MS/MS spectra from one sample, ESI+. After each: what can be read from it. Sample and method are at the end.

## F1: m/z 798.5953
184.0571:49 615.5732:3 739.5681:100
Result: Ion formula probably C45H85NO8P+. A better scan would help confirm this. RT 20.6 min.

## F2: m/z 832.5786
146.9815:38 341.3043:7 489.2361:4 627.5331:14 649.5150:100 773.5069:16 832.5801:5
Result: Main product ions: 773.5069 C43H75NaO8P+, 146.9815 C2H5NaO4P+. Tentatively the lipid PC 38:4 (C46H84NO8P, [M+Na]+). Confidence 0.50. RT 20.7 min.

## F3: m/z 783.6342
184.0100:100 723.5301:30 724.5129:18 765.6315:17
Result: Ion formula probably C45H88N2O6P+. A better scan would help confirm this. RT 20.8 min.

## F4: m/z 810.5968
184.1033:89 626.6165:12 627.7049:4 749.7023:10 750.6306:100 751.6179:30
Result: Ion formula probably C46H85NO8P+. RT 20.9 min.

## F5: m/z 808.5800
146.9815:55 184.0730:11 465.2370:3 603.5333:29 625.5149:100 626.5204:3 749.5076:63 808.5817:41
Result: Composition C44H84NNaO8P+; not identified further. Confidence 0.95. RT 21.1 min.

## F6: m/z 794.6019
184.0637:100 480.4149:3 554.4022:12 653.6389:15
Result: Tentatively the lipid PC 38:3 (C46H86NO8P, [M+H-H2O]+). Confidence 0.56. RT 21.1 min.

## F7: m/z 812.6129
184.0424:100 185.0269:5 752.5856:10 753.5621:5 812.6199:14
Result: Ion formula probably C46H87NO8P+. Class: Glycerophospholipids. Confidence 0.85. RT 21.1 min.

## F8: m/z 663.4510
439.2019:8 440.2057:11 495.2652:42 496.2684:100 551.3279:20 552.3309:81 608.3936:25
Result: Fragment formulas: 551.3279 C34H48O4P+, 495.2652 C30H40O4P+, 439.2019 C26H32O4P+. [M+H]+ of C42H63O4P, probably Tris(2,4-di-tert-butylphenyl)phosphate, CC(C)(C)c1ccc(OP(=O)(Oc2ccc(C(C)(C)C)cc2C(C)(C)C)Oc2ccc(C(C)(C)C)cc2C(C)(C)C)c(C(C)(C)C)c1. RT 21.2 min.

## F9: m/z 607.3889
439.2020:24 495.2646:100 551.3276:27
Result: Ion C38H56O4P+, likely [M+H]+ of C38H55O4P; structure open. Confidence 0.88. RT 21.2 min.
Possible structures for C38H55O4P [M+H]+ (probability): CC(C)(C)c1ccc(OP(=O)(Oc2ccc(C(C)(C)C)cc2C(C)(C)C)Oc2ccc(C(C)(C)C)cc2C(C)(C)C)cc1 (in silico) 0.16; (2-tert-butylphenyl) bis(2,4-ditert-butylphenyl) phosphate, CC(C)(C)c1ccc(OP(=O)(Oc2ccccc2C(C)(C)C)Oc2ccc(C(C)(C)C)cc2C(C)(C)C)c(C(C)(C)C)c1 0.04; other 0.80

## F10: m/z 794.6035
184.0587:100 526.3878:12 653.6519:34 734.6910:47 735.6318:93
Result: Ion formula probably C46H85NO7P+. A better scan would help confirm this. RT 21.7 min.

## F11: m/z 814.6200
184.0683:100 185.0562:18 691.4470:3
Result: Composition C46H87NO8P+; not identified further. The selected precursor is its M+2 isotope peak. RT 21.9 min.

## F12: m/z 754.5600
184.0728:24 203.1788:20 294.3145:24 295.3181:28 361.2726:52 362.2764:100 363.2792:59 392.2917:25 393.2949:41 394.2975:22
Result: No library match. No confident formula. RT 21.9 min.

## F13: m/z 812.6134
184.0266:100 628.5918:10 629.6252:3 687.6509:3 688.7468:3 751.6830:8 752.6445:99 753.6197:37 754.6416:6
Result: Ion formula probably C46H87NO8P+. A better scan would help confirm this. RT 22.0 min.

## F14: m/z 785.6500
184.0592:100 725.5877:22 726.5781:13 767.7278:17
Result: Composition C45H90N2O6P+; not identified further. A better scan would help confirm this. RT 22.0 min.

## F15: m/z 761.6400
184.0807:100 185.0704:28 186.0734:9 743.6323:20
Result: Ion formula probably C43H88N2O6P+. The selected precursor is its M+2 isotope peak. RT 22.1 min.

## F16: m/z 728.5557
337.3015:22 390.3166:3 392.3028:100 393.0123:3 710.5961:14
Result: Ion formula probably C41H79NO7P+. A better scan would help confirm this. Confidence 0.80. RT 22.1 min.

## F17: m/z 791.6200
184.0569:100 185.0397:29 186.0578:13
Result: Ion formula probably C47H84NO8+. RT 22.2 min.

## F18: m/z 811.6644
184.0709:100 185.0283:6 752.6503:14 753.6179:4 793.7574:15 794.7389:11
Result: Ion formula probably C47H92N2O6P+. A better scan would help confirm this. Much of the strong signal is not assigned to this ion. RT 22.2 min.

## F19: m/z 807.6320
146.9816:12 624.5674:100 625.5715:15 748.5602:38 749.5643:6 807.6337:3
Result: Fragments: 748.5602 C42H80NNaO6P+, 146.9816 C2H5NaO4P+. Tentatively the lipid SM 40:2;O2 (C45H89N2O6P, [M+Na]+). Confidence 0.50. RT 22.3 min.

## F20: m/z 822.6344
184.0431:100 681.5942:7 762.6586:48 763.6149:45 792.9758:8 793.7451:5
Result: Ion formula probably C48H89NO7P+. Class: Glycerophospholipids. A better scan would help confirm this. Confidence 0.81. RT 22.4 min.

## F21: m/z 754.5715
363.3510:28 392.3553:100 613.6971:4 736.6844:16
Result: Composition C43H81NO7P+; not identified further. A better scan would help confirm this. Confidence 0.98. RT 22.5 min.

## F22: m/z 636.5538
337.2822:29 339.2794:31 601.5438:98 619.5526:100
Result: Ion formula probably C39H74NO5+. RT 22.5 min.

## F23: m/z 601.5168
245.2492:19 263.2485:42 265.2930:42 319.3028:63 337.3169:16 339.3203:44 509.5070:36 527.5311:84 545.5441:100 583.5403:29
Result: Ion formula probably C39H69O4+. A better scan would help confirm this. RT 22.5 min.

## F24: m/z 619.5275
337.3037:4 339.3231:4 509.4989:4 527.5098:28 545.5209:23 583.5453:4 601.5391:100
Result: Likely inorganic or metal-containing ion. Confidence 0.80. RT 22.6 min.

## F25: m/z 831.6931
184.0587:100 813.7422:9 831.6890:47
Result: Ion formula probably C47H96N2O7P+. A better scan would help confirm this. RT 22.6 min.

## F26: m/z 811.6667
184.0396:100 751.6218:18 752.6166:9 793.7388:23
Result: Probably SM 42:3;O2, C47H91N2O6P, as [M+H]+. A better scan would help confirm this. Confidence 0.85. RT 22.6 min.

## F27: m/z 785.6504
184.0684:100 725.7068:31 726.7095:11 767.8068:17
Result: Composition C45H90N2O6P+; not identified further. RT 22.6 min.

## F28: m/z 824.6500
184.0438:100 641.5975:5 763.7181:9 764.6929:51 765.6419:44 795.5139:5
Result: Ion formula probably C48H91NO7P+. A better scan would help confirm this. RT 22.7 min.

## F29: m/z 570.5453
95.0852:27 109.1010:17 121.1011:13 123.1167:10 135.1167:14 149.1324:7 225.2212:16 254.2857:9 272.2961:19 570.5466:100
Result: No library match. No confident formula. By mass alone: 135.1167 C10H15+, 109.1010 C8H13+, 95.0852 C7H11+. RT 22.7 min.

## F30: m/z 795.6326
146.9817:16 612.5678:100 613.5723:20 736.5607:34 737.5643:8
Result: Main product ions: 736.5607 C41H80NNaO6P+, 146.9817 C2H5NaO4P+. Ion C44H89N2NaO6P+, likely [M+Na]+ of C44H89N2O6P; structure open. Class: Sphingolipids. Confidence 0.78. RT 22.7 min.

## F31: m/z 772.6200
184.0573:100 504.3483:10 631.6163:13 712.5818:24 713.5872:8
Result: Ion formula probably C44H87NO7P+. A better scan would help confirm this. RT 22.8 min.

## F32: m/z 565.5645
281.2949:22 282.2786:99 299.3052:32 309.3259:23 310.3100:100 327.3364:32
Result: Fragments: 310.3100 C20H40NO+, 282.2786 C18H36NO+. Likely N-[2-(hexadecanoylamino)ethyl]octadecanamide, CCCCCCCCCCCCCCCCCC(=O)NCCNC(=O)CCCCCCCCCCCCCCC or a close isomer (C36H72N2O2, [M+H]+). Class: Fatty Acyls. Confidence 0.73. RT 22.9 min.
Possible structures for C36H72N2O2 [M+H]+ (probability): N-[2-(hexadecanoylamino)ethyl]octadecanamide, CCCCCCCCCCCCCCCCCC(=O)NCCNC(=O)CCCCCCCCCCCCCCC 0.73; other 0.27

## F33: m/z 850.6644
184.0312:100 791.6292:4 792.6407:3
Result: Ion C50H93NO7P+, likely [M+H]+ of C50H92NO7P; structure open. A better scan would help confirm this. Confidence 0.77. RT 22.9 min.

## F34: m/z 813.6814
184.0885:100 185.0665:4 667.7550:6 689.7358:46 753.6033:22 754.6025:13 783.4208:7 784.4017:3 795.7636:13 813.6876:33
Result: [M+H]+ of SM 42:2;O2, C47H93N2O6P. A better scan would help confirm this. Confidence 0.92. RT 22.9 min.

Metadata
Acquired on: LTQ Velos ETD
Method: LC-MS/MS lipidomics, positive mode
Run type: pooled QC
Data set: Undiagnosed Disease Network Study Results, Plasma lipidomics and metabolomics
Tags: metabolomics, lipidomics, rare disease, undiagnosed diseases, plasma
